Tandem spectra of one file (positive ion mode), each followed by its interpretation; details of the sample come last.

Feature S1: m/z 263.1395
87.0442 = 31 <C4H7O2+>; 124.0759 = 17 <C7H10NO+>
162.0908 = 19 <C10H12NO+>; 164.0710 = 15 <C9H10NO2+ loss of C5H9NO>
174.0916 = 12 <C11H12NO+ loss of C3H7NO2>; 176.1073 = 14 <C11H14NO+ loss of C3H5NO2>
190.1227 = 12 <C12H16NO+ loss of C2H3NO2>; 200.1073 = 13 <C13H14NO+ loss of CH5NO2>
201.1389 = 70 <C13H17N2+ loss of CH2O3>; 202.0860 = 12 <C12H12NO2+ loss of C2H7NO>
202.1229 = 16 <C13H16NO+ loss of CH3NO2>; 203.1178 = 13 <C12H15N2O+ loss of C2H4O2>
204.1017 = 21 <C12H14NO2+ loss of C2H5NO>; 217.0981 = 15 <C12H13N2O2+ loss of C2H6O>
217.1348 = 45; 218.0826 = 14
218.1180 = 37 <C13H16NO2+ loss of CH3NO>; 219.1495 = 22 <C13H19N2O+ loss of CO2>
221.1287 = 13 <C12H17N2O2+ loss of C2H2O>; 227.1188 = 31 <C14H15N2O+ loss of 2 H2O>
228.1023 = 15 <C14H14NO2+ loss of H2O + NH3>; 231.1133 = 41 <C13H15N2O2+ loss of CH4O>
235.1445 = 18 <C13H19N2O2+ loss of CO>; 245.0909 = 17
245.1289 = 242 <C14H17N2O2+ loss of H2O>; 245.1652 = 46
246.1125 = 69 <C14H16NO3+ loss of NH3>; 263.1399 = 999 <C14H19N2O3+ (precursor)>
Annotation: The ion is C14H19N2O3+. This scan alone may not settle the call. It comes off at 3.0 min.

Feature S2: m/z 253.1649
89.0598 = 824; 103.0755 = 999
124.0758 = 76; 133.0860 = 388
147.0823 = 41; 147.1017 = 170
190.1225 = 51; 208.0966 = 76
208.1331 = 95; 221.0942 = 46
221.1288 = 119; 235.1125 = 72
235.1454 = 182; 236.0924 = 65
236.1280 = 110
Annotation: Low-mass fragments fit 147.1017 C7H15O3+, 133.0860 C6H13O3+, 124.0758 C7H10NO+, 103.0755 C5H11O2+, 89.0598 C4H9O2+. Commonly read as 133.0860 (polyethylene glycol unit), 89.0598 (polyethylene glycol unit), though other structures fit. Candidate ion formulas, none certain: C11H25O6+ (45% of fragment height). It comes off at 3.0 min.

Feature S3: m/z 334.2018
83.0492 = 6 <C5H7O+>; 95.0856 = 5 <C7H11+>
97.0647 = 7 <C6H9O+>; 107.0858 = 8 <C8H11+>
123.0803 = 7 <C8H11O+>; 124.0758 = 8 <C7H10NO+>
149.0959 = 5 <C10H13O+>; 153.0911 = 6 <C9H13O2+>
176.1070 = 12 <C11H14NO+>; 176.1427 = 11 <C12H18N+>
179.0820 = 6; 182.1174 = 14 <C10H16NO2+>
236.1648 = 8 <C14H22NO2+ loss of C5H6O2>; 263.1280 = 6 <C15H19O4+ loss of C4H9N>
274.1809 = 8 <C17H24NO2+ loss of C2H4O2>; 281.1380 = 8
288.1963 = 5 <C18H26NO2+ loss of CH2O2>; 289.1185 = 9
289.1541 = 7; 298.1818 = 7
299.1103 = 5; 299.1437 = 8
316.1216 = 9; 316.1595 = 21
316.1968 = 19; 317.1138 = 6
317.1498 = 16; 334.2015 = 999 <C19H28NO4+ (precursor)>
Annotation: Best ion formula, uncertain: C19H28NO4+. It comes off at 3.1 min.
Chance of each structure for C19H27NO4 [M+H]+: 23% Drotebanol, COc1ccc2c(c1OC)C13CCN(C)C(C2)C1(O)CCC(O)C3 | 4% Methiosetin, CC(O)C1C(=O)C(=C(O)C2C(C)C=CC3CCCCC32)C(=O)N1C | 73% not listed

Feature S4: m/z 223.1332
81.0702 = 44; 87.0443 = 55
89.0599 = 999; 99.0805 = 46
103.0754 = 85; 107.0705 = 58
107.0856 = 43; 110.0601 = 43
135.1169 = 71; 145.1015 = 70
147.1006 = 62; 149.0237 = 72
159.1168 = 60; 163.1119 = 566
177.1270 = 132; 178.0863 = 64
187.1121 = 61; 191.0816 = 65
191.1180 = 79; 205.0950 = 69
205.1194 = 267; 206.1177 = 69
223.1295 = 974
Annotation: Neutral losses: CH2O2 to 177.1270, C2H4O2 to 163.1119. Candidate ion formulas, none certain: C13H19O3+ (59% of fragment height). Under C13H19O3+: fragments: 187.1121 C13H15O+, 177.1270 C12H17O+, 163.1119 C11H15O+, 159.1168 C12H15+, 145.1015 C11H13+, 135.1169 C10H15+, 107.0856 C8H11+, 107.0705 C4H11O3+, 103.0754 C5H11O2+, 99.0805 C6H11O+, 87.0443 C4H7O2+, 81.0702 C6H9+. It comes off at 3.1 min.

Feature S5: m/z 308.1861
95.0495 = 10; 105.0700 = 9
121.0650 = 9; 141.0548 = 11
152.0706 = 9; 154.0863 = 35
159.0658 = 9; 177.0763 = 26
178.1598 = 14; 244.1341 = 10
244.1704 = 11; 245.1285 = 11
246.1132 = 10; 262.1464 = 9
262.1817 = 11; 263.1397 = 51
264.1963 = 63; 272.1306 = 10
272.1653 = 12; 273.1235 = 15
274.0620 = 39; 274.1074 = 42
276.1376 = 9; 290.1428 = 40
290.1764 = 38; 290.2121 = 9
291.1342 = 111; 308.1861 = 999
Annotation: The ion is C17H26NO4+. Another ion of the same compound would help confirm this. It comes off at 3.1 min.

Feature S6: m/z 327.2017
89.0599 = 999 <C4H9O2+>; 133.0861 = 597 <C6H13O3+>
177.1125 = 103 <C8H17O4+>; 310.1253 = 72
327.2034 = 186 <C14H31O8+ (precursor)>
Annotation: Tentatively heptaethylene glycol, OCCOCCOCCOCCOCCOCCOCCO or a related isomer (C14H30O8, [M+H]+). It comes off at 3.1 min.
Chance of each structure for C14H30O8 [M+H]+: 14% heptaethylene glycol, OCCOCCOCCOCCOCCOCCOCCO | 86% not listed

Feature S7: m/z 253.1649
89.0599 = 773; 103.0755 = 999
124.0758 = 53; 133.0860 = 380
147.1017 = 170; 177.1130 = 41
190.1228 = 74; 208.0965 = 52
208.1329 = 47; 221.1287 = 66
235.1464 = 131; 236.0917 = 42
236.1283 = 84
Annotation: Candidate ion formulas, none certain: C11H25O6+ (48% of fragment height). If right, neutral C11H24O6, [M+H]+. Under C11H25O6+: fragment formulas: 177.1130 C8H17O4+, 147.1017 C7H15O3+, 133.0860 C6H13O3+, 103.0755 C5H11O2+, 89.0599 C4H9O2+. It comes off at 3.1 min.

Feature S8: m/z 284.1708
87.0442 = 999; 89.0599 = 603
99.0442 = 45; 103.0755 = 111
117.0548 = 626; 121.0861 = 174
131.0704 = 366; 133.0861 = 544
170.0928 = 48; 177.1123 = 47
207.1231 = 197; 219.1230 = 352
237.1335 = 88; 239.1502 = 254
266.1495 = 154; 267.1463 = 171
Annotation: Neutral losses: CH3NO to 239.1502. Candidate ion formulas, none certain: C11H26NO7+ (76% of fragment height). If right, neutral C11H22O7, [M+NH4]+. Under C11H26NO7+: assigned ions: 237.1335 C10H21O6+, 219.1230 C10H19O5+, 207.1231 C9H19O5+, 177.1123 C8H17O4+, 133.0861 C6H13O3+, 131.0704 C6H11O3+, 121.0861 C5H13O3+, 117.0548 C5H9O3+, 103.0755 C5H11O2+, 99.0442 C5H7O2+, 89.0599 C4H9O2+, 87.0442 C4H7O2+. It comes off at 3.2 min.

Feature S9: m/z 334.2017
83.0494 = 6 <C5H7O+>; 93.0701 = 5 <C7H9+>
95.0491 = 6 <C6H7O+>; 109.0648 = 8 <C7H9O+>
123.0807 = 6 <C8H11O+>; 124.0760 = 7 <C7H10NO+>
139.0760 = 6 <C8H11O2+>; 156.1020 = 7 <C8H14NO2+>
176.1070 = 6 <C11H14NO+>; 176.1434 = 13 <C12H18N+>
182.1178 = 39 <C10H16NO2+>; 190.1229 = 9 <C12H16NO+>
236.1642 = 7 <C14H22NO2+ loss of C5H6O2>; 272.1676 = 5
274.1807 = 7 <C17H24NO2+ loss of C2H4O2>; 281.1381 = 10
288.1964 = 6 <C18H26NO2+ loss of CH2O2>; 289.1189 = 9
289.1547 = 17; 290.2123 = 10 <C18H28NO2+ loss of CO2>
298.1469 = 8; 302.1791 = 6
316.1233 = 11; 316.1607 = 24
316.1962 = 19; 317.1145 = 9
317.1500 = 14; 334.2017 = 999 <C19H28NO4+ (precursor)>
Annotation: Best ion formula, uncertain: C19H28NO4+. This scan alone may not settle the call. It comes off at 3.2 min.

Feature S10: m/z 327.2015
89.0599 = 999 <C4H9O2+>; 133.0861 = 651 <C6H13O3+>
177.1125 = 123 <C8H17O4+>; 282.1326 = 47
310.1309 = 111; 327.2042 = 303 <C14H31O8+ (precursor)>
Annotation: Tentatively heptaethylene glycol, OCCOCCOCCOCCOCCOCCOCCO or a related isomer (C14H30O8, [M+H]+). It comes off at 3.2 min.
Chance of each structure for C14H30O8 [M+H]+: 13% heptaethylene glycol, OCCOCCOCCOCCOCCOCCOCCO | 87% not listed

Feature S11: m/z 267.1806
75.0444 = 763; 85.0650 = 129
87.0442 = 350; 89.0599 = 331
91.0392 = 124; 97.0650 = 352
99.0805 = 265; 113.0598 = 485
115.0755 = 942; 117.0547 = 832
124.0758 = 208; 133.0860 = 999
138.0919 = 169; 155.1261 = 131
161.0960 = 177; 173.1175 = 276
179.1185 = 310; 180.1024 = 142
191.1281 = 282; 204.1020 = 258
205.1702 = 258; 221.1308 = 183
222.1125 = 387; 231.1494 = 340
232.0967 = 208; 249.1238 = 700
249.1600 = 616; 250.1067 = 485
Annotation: Low-mass fragments fit 138.0919 C8H12NO+, 133.0860 C6H13O3+, 124.0758 C7H10NO+, 91.0392 C3H7O3+, 89.0599 C4H9O2+, 75.0444 C3H7O2+. Commonly read as 133.0860 (polyethylene glycol unit), 89.0599 (polyethylene glycol unit), though other structures fit. It comes off at 3.2 min.

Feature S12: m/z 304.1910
95.0491 = 8 <C6H7O+>; 107.0855 = 7 <C8H11+>
111.1170 = 11 <C8H15+>; 121.1012 = 8 <C9H13+>
123.0804 = 7 <C8H11O+>; 125.0597 = 8 <C7H9O2+>
147.0805 = 7 <C10H11O+>; 165.0911 = 7 <C10H13O2+>
166.1229 = 7 <C10H16NO+>; 177.0909 = 7 <C11H13O2+>
205.1227 = 8 <C13H17O2+ loss of C5H9NO>; 223.1338 = 8 <C13H19O3+ loss of C5H7N>
233.1172 = 8 <C14H17O3+ loss of C4H9N>; 245.1290 = 8
251.0923 = 20; 251.1285 = 18
258.1501 = 8 <C16H20NO2+ loss of C2H6O>; 259.1070 = 8
259.1435 = 11; 260.1663 = 16
269.1022 = 30; 269.1374 = 15
286.1110 = 7; 286.1462 = 16
286.1810 = 37 <C18H24NO2+ loss of H2O>; 287.1086 = 9
287.1407 = 23; 304.1910 = 999 <C18H26NO3+ (precursor)>
Annotation: Best ion formula, uncertain: C18H26NO3+. The call may need more than this one scan. It comes off at 3.3 min.

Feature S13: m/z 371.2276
89.0598 = 999 <C4H9O2+>; 100.1122 = 55
128.0707 = 64; 133.0860 = 538 <C6H13O3+>
140.0707 = 55; 177.1124 = 119 <C8H17O4+>
182.1542 = 96; 209.1647 = 42
210.1491 = 332; 227.1753 = 87
244.2017 = 70; 336.1496 = 74
337.2129 = 120; 354.1188 = 49
354.1637 = 59; 354.2386 = 132
Annotation: Likely Octaethylene glycol, OCCOCCOCCOCCOCCOCCOCCOCCO or a close isomer (C16H34O9, [M+H]+). It comes off at 3.3 min.
Chance of each structure for C16H34O9 [M+H]+: 37% Octaethylene glycol, OCCOCCOCCOCCOCCOCCOCCOCCO | 63% not listed

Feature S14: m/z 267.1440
75.0444 = 707 <C3H7O2+>; 87.0442 = 464 <C4H7O2+>
89.0598 = 323 <C4H9O2+>; 97.0649 = 422 <C6H9O+>
99.0805 = 301 <C6H11O+>; 113.0598 = 400 <C6H9O2+>
115.0755 = 919 <C6H11O2+>; 117.0548 = 158 <C5H9O3+>
124.0759 = 178; 131.0704 = 161 <C6H11O3+>
133.0860 = 999 <C6H13O3+>; 137.0835 = 118
138.0915 = 130; 146.0602 = 117
161.0960 = 125; 173.1176 = 269 <C9H17O3+ loss of C2H6O4>
180.1028 = 129; 188.0706 = 304
191.1280 = 255 <C9H19O4+ loss of C2H4O3>; 204.1014 = 192
221.1306 = 161; 222.1128 = 337
231.1489 = 147; 232.0969 = 155
235.1095 = 109; 249.1239 = 473
249.1598 = 232; 250.1071 = 440
Annotation: Likely formula C11H22O7 ([M+H]+, ion C11H23O7+). It comes off at 3.3 min.

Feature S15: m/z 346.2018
83.0493 = 7 <C5H7O+>; 95.0492 = 10 <C6H7O+>
109.0650 = 8 <C7H9O+>; 111.0442 = 7 <C6H7O2+>
119.0859 = 7 <C9H11+>; 123.0808 = 8 <C8H11O+>
149.0969 = 8 <C10H13O+>; 152.0708 = 10 <C8H10NO2+>
229.1229 = 8 <C15H17O2+>; 233.1176 = 8 <C14H17O3+>
247.1342 = 9; 248.1652 = 35 <C15H22NO2+ loss of C5H6O2>
251.1292 = 8; 265.1079 = 9
265.1443 = 7 <C15H21O4+ loss of C5H7N>; 275.1292 = 16
293.1027 = 12; 293.1394 = 27
301.1202 = 8; 301.1548 = 7
311.1129 = 19; 311.1501 = 24
328.1277 = 11; 328.1602 = 14
328.1950 = 15; 329.1137 = 13
329.1506 = 13; 346.2030 = 999 <C20H28NO4+ (precursor)>
Annotation: Best ion formula, uncertain: C20H28NO4+. It comes off at 3.3 min.

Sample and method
Source given for the study: Ocean Environmental Samples
MS platform: Q Exactive
Method: Q Exactive
Title: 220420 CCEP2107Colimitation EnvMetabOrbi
Tags: Ocean
Accession: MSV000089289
